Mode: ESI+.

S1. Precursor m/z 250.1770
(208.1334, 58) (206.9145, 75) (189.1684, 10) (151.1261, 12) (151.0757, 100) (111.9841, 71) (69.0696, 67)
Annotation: Composition C13H25NNaO2+; not identified further. Another ion of the same compound would help confirm this. Much of the strong signal is not assigned to this ion. Eluted at 1.9 min.

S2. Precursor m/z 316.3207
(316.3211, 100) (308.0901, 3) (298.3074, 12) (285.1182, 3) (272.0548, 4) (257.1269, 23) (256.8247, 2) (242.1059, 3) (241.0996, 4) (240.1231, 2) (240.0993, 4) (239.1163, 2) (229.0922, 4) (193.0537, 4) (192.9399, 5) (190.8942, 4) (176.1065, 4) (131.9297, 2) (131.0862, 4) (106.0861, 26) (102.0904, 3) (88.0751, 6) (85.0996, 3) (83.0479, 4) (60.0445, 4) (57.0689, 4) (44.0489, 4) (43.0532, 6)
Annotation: Composition C19H42NO2+; not identified further. Eluted at 1.9 min.

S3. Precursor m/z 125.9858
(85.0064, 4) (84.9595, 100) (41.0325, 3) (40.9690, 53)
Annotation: Reads as inorganic or metal-containing ion. Estimated probability 0.80. Eluted at 1.9 min.

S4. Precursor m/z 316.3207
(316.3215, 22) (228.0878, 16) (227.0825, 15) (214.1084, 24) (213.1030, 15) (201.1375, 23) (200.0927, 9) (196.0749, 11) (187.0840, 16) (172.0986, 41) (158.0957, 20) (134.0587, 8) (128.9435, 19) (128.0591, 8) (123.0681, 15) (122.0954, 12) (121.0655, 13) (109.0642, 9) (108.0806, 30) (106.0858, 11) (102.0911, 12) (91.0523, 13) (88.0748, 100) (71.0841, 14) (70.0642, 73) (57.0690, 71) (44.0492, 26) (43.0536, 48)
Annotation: C19H42NO2+; most likely C19H41NO2 as [M+H]+. No structure assigned. Estimated probability 0.79. Eluted at 1.9 min.
Fragment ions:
- 43.0536 C3H7+
- 44.0492 C2H6N+
- 57.0690 C4H9+
- 70.0642 C4H8N+
- 88.0748 C4H10NO+
- 102.0911 C5H12NO+
- 106.0858 C4H12NO2+
- 316.3215 precursor
Possible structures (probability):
- 2-[2-hydroxyethyl(pentadecyl)amino]ethanol, CCCCCCCCCCCCCCCN(CCO)CCO as [M+H]+ (0.38)
- FA 19:0, CCCCCCCCCCCCCCCCCCC(=O)O as [M+NH4]+ (0.07)
- Methyl stearate, CCCCCCCCCCCCCCCCCC(=O)OC as [M+NH4]+ (0.07)
- not listed (0.48)

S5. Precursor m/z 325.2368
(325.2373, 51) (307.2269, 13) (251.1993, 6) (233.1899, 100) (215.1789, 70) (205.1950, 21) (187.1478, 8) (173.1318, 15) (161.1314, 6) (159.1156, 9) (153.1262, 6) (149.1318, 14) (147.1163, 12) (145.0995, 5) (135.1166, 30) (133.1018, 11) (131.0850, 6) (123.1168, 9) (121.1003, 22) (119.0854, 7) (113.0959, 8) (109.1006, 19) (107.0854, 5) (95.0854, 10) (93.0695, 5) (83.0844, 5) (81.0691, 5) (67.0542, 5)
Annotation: Probably MG 16:3, C19H32O4, as [M+H]+. Estimated probability 0.85. Eluted at 2.0 min.
Fragment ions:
- 67.0542 C5H7+
- 81.0691 C6H9+
- 83.0844 C6H11+
- 93.0695 C7H9+
- 95.0854 C7H11+
- 107.0854 C8H11+
- 109.1006 C8H13+
- 113.0959 C7H13O+
- 119.0854 C9H11+
- 121.1003 C9H13+
- 123.1168 C9H15+
- 131.0850 C10H11+
- 133.1018 C10H13+
- 135.1166 C10H15+
- 147.1163 C11H15+
- 149.1318 C11H17+
- 153.1262 C10H17O+
- 159.1156 C12H15+
- 161.1314 C12H17+
- 173.1318 C13H17+
- 205.1950 C15H25+
- 215.1789 C16H23+
- 233.1899 C16H25O+
- 251.1993 C16H27O2+
- 307.2269 C19H31O3+
- 325.2373 precursor

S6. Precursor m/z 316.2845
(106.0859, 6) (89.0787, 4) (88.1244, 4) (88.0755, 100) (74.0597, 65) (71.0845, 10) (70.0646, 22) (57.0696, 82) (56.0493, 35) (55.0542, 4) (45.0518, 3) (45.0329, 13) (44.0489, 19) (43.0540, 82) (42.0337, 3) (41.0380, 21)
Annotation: C18H38NO3+; most likely C18H37NO3 as [M+H]+. No structure assigned. Estimated probability 0.77. Eluted at 1.7 min.
Fragment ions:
- 41.0380 C3H5+
- 43.0540 C3H7+
- 44.0489 C2H6N+
- 45.0329 C2H5O+
- 56.0493 C3H6N+
- 57.0696 C4H9+
- 70.0646 C4H8N+
- 71.0845 C5H11+
- 74.0597 C3H8NO+
- 88.0755 C4H10NO+
- 106.0859 C4H12NO2+

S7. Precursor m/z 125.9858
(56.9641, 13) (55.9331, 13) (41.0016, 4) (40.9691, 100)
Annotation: Reads as inorganic or metal-containing ion. Estimated probability 0.80. Eluted at 1.8 min.

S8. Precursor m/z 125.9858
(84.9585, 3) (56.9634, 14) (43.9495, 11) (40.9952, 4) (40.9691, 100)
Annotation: Reads as inorganic or metal-containing ion. Estimated probability 0.80. Eluted at 1.8 min.

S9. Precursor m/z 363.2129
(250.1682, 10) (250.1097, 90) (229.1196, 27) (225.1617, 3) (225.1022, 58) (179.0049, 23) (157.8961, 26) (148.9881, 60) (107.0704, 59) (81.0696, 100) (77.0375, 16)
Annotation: Best ion formula, uncertain: C19H32NaO5+. Another ion of the same compound would help confirm this. Much of the strong signal is not assigned to this ion. Eluted at 1.9 min.

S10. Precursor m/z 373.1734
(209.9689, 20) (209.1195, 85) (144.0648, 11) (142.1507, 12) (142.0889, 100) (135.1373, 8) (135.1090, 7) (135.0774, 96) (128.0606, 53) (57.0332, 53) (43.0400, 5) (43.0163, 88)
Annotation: Low-mass fragments fit 144.0648 C6H10NO3+, 57.0332 C3H5O+. No formula scored well. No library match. Eluted at 1.7 min.

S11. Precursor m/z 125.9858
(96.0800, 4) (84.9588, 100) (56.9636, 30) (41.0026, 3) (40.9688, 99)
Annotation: Reads as inorganic or metal-containing ion. Estimated probability 0.80. Eluted at 1.7 min.

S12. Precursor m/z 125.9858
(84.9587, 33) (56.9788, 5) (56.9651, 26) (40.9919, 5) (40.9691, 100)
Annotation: Reads as inorganic or metal-containing ion. Estimated probability 0.80. Eluted at 1.9 min.

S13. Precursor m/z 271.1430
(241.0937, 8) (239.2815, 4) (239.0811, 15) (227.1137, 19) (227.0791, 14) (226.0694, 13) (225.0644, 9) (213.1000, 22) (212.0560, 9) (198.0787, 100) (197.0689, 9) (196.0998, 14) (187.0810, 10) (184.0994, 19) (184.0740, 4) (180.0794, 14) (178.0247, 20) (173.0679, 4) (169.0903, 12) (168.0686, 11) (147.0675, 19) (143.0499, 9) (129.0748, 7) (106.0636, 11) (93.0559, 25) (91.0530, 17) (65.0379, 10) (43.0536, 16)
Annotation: C16H19N2O2+; most likely C16H18N2O2 as [M+H]+. No structure assigned. This scan alone may not settle the call. Estimated probability 0.81. Eluted at 2.0 min.
Fragment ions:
- 43.0536 C3H7+
- 65.0379 C5H5+
- 91.0530 C7H7+
- 93.0559 C6H7N+•
- 143.0499 C10H7O+
- 147.0675 C9H9NO+•
- 168.0686 C11H8N2+•
- 180.0794 C13H10N+
- 184.0994 C12H12N2+•
- 196.0998 C13H12N2+•
- 198.0787 C12H10N2O+•

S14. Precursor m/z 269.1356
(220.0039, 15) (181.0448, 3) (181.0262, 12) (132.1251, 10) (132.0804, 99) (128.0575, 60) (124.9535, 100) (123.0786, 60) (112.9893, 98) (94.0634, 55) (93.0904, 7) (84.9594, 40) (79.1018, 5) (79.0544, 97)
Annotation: Composition C12H22NaO5+; not identified further. Another ion of the same compound would help confirm this. Much of the strong signal is not assigned to this ion. Eluted at 1.7 min.

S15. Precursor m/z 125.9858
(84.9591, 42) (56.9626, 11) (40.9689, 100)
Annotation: Reads as inorganic or metal-containing ion. Estimated probability 0.80. Eluted at 1.7 min.

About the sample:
Species: Thapsia garganica
Preparation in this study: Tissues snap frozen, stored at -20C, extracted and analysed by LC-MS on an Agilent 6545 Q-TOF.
Dataset: Thapsia Chemical Defense
MassIVE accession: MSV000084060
